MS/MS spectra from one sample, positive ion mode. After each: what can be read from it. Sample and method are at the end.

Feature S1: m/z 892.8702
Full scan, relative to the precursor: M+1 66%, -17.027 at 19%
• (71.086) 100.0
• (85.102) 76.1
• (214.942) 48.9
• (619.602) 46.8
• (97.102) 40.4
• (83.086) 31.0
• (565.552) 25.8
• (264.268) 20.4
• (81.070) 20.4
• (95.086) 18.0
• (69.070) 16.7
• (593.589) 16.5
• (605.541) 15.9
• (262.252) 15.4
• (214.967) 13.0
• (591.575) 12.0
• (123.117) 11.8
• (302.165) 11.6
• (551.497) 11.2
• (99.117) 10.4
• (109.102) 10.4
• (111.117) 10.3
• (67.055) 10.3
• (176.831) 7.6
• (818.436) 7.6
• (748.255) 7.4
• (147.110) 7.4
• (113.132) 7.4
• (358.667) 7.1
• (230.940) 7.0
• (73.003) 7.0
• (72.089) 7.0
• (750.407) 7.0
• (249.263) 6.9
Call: Ion formula probably C57H114NO5+. RT = 950 s.
Fragment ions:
- 67.055 C5H7+
- 69.070 C5H9+
- 71.086 C5H11+
- 81.070 C6H9+
- 83.086 C6H11+
- 85.102 C6H13+
- 95.086 C7H11+
- 97.102 C7H13+
- 99.117 C7H15+
- 109.102 C8H13+
- 111.117 C8H15+
- 113.132 C8H17+
- 123.117 C9H15+
- 591.575 C39H75O3+
- 593.589 C39H77O3+

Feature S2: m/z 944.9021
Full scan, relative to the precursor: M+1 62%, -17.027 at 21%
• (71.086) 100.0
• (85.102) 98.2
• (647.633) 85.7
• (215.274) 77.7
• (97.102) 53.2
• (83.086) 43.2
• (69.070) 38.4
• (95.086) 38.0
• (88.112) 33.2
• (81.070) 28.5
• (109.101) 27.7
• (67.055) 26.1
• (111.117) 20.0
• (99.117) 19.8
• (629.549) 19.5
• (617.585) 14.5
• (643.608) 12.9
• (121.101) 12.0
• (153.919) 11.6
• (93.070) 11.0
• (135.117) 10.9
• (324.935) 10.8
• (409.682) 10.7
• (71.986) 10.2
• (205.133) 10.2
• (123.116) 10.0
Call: Ion formula probably C61H118NO5+. Estimated probability 0.76. RT = 952 s.
Fragment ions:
- 67.055 C5H7+
- 69.070 C5H9+
- 71.086 C5H11+
- 81.070 C6H9+
- 83.086 C6H11+
- 85.102 C6H13+
- 93.070 C7H9+
- 95.086 C7H11+
- 97.102 C7H13+
- 99.117 C7H15+
- 109.101 C8H13+
- 111.117 C8H15+
- 121.101 C9H13+
- 123.116 C9H15+
- 135.117 C10H15+

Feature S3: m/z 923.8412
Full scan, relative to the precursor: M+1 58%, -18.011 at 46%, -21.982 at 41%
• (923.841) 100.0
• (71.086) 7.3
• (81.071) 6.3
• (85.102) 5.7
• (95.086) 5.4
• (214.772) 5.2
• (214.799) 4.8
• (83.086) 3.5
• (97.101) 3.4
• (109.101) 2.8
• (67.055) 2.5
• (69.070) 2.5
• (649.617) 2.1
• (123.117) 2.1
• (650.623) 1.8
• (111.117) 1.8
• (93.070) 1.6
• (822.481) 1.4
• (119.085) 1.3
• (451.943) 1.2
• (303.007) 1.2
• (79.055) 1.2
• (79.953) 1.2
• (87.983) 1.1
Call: Ion formula probably C59H112NaO5+. RT = 951 s.
Fragment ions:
- 67.055 C5H7+
- 69.070 C5H9+
- 71.086 C5H11+
- 79.055 C6H7+
- 81.071 C6H9+
- 83.086 C6H11+
- 85.102 C6H13+
- 93.070 C7H9+
- 95.086 C7H11+
- 97.101 C7H13+
- 109.101 C8H13+
- 111.117 C8H15+
- 119.085 C9H11+
- 123.117 C9H15+
- 649.617 C42H81O4+
- 923.841 precursor

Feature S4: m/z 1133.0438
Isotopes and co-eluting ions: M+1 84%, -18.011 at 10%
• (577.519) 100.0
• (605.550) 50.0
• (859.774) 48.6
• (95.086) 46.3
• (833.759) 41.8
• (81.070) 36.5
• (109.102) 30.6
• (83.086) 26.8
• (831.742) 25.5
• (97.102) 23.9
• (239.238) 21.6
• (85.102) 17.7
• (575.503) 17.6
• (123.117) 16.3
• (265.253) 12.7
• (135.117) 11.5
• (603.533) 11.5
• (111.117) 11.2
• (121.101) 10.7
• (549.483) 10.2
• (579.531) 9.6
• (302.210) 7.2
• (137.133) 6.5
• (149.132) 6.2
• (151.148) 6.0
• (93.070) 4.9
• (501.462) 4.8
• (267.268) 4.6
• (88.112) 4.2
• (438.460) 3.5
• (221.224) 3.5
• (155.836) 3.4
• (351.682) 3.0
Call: Ion formula probably C71H138NO8+. Likely class: Glycerolipids. Estimated probability 0.55. RT = 943 s.
Chance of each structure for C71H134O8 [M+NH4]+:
- CCCCCCCCC=CCCCCCCCC(=O)OCC(COC(=O)CCCCCCCCCCCCCCC)OC(=O)CCCCCCCCCCC(CCCCCC)OC(=O)CCCCCCCCCCCCCCC 0.15
- CCCCCCCCC=CCCCCCCCC(=O)OCC(COC(=O)CCCCCCCCCCCCCCCCC)OC(=O)CCCCCCCCC(CCCCCC)OC(=O)CCCCCCCCCCCCCCC 0.07
- CCCCCCCCC=CCCCCCCCC(=O)OCC(COC(=O)CCCCCCCCCCCCCCC)OC(=O)CCCCCCCC(CCCCCCCCC)OC(=O)CCCCCCCCCCCCCCC 0.04
- something else 0.74
Fragment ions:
- 81.070 C6H9+
- 83.086 C6H11+
- 85.102 C6H13+
- 93.070 C7H9+
- 95.086 C7H11+
- 97.102 C7H13+
- 109.102 C8H13+
- 111.117 C8H15+
- 121.101 C9H13+
- 123.117 C9H15+
- 135.117 C10H15+
- 137.133 C10H17+
- 149.132 C11H17+
- 151.148 C11H19+
- 239.238 C16H31O+
- 265.253 C18H33O+
- 833.759 C53H101O6+

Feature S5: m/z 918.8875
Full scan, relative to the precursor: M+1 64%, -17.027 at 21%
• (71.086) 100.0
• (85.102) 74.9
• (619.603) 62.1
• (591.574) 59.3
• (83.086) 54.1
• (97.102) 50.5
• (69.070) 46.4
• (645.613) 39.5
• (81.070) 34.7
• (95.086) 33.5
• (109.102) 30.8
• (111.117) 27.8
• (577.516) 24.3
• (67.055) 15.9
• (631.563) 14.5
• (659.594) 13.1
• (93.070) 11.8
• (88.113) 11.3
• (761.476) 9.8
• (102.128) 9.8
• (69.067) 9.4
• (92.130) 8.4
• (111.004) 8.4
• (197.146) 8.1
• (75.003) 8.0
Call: Likely formula C59H112O5 ([M+NH4]+, ion C59H116NO5+). Estimated probability 0.72. RT = 947 s.
Fragment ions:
- 67.055 C5H7+
- 69.070 C5H9+
- 71.086 C5H11+
- 81.070 C6H9+
- 83.086 C6H11+
- 85.102 C6H13+
- 93.070 C7H9+
- 95.086 C7H11+
- 97.102 C7H13+
- 109.102 C8H13+
- 111.117 C8H15+
- 591.574 C39H75O3+
- 619.603 C41H79O3+

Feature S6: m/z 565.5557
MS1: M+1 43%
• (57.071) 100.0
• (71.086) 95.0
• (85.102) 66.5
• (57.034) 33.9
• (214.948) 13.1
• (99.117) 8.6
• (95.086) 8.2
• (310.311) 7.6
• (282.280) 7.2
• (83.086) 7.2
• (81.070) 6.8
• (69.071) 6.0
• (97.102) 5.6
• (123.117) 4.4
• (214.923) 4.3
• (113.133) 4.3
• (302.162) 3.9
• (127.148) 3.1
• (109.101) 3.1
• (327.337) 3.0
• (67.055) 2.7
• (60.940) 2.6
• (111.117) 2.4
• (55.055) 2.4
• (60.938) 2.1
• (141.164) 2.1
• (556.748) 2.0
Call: Formula candidates: C37H73O3+ (score 0.89, explains 79%). The first would be C37H72O3 as [M+H]+. Under C37H73O3+: main product ions: 123.117 C9H15+, 113.133 C8H17+, 99.117 C7H15+, 97.102 C7H13+, 95.086 C7H11+, 85.102 C6H13+, 83.086 C6H11+, 81.070 C6H9+, 71.086 C5H11+, 69.071 C5H9+, 57.071 C4H9+, 57.034 C3H5O+. RT = 950 s

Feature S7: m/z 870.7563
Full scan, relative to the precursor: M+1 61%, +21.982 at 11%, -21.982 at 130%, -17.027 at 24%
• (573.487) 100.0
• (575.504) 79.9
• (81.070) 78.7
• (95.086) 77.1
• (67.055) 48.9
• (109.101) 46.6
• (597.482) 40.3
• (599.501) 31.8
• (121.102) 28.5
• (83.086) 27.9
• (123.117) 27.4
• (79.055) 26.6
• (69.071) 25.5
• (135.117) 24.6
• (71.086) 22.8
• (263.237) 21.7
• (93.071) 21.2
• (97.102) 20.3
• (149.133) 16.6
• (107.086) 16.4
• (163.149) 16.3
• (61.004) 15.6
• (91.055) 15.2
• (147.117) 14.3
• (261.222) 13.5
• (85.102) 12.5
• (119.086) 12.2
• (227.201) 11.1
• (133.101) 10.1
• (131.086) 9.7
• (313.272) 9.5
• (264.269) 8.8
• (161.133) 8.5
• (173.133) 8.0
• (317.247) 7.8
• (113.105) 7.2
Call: Ion formula C55H100NO6+; adduct and structure open. Likely class: Glycerolipids. Estimated probability 1.00. RT = 943 s.
Fragment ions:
- 67.055 C5H7+
- 69.071 C5H9+
- 71.086 C5H11+
- 79.055 C6H7+
- 81.070 C6H9+
- 83.086 C6H11+
- 85.102 C6H13+
- 91.055 C7H7+
- 93.071 C7H9+
- 95.086 C7H11+
- 97.102 C7H13+
- 107.086 C8H11+
- 109.101 C8H13+
- 119.086 C9H11+
- 121.102 C9H13+
- 123.117 C9H15+
- 131.086 C10H11+
- 133.101 C10H13+
- 135.117 C10H15+
- 147.117 C11H15+
- 149.133 C11H17+
- 161.133 C12H17+
- 163.149 C12H19+
- 173.133 C13H17+
- 227.201 C14H27O2+
- 261.222 C18H29O+
- 263.237 C18H31O+
- 264.269 C18H34N+
- 575.504 C37H67O4+

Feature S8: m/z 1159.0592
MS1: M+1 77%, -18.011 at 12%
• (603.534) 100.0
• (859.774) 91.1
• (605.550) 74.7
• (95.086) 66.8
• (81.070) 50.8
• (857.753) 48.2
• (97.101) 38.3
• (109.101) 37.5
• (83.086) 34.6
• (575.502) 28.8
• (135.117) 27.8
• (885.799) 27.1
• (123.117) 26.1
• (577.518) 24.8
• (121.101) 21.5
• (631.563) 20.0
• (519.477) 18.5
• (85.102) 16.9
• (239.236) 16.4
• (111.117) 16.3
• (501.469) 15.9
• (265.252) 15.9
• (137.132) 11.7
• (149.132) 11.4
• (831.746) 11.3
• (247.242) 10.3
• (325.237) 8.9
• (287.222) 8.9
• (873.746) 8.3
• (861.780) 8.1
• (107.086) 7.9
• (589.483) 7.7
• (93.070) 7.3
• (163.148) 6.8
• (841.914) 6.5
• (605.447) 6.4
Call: Ion formula C73H140NO8+; adduct and structure open. Likely class: Glycerolipids. Estimated probability 0.92. RT = 943 s.
Fragment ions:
- 81.070 C6H9+
- 83.086 C6H11+
- 85.102 C6H13+
- 93.070 C7H9+
- 95.086 C7H11+
- 97.101 C7H13+
- 107.086 C8H11+
- 109.101 C8H13+
- 111.117 C8H15+
- 121.101 C9H13+
- 123.117 C9H15+
- 135.117 C10H15+
- 137.132 C10H17+
- 149.132 C11H17+
- 163.148 C12H19+
- 247.242 C18H31+
- 501.469 C34H61O2+
- 831.746 C53H99O6+
- 841.914 C59H117O+
- 857.753 C54H99NO6+•

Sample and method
Species: Mus musculus
Mass spectrometer: Thermo Q Exactive HF-X Orbitrap
Material: liver
Method: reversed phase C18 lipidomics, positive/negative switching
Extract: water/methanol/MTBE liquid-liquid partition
Genotype: wild type
Strain: C57BL/6J
Run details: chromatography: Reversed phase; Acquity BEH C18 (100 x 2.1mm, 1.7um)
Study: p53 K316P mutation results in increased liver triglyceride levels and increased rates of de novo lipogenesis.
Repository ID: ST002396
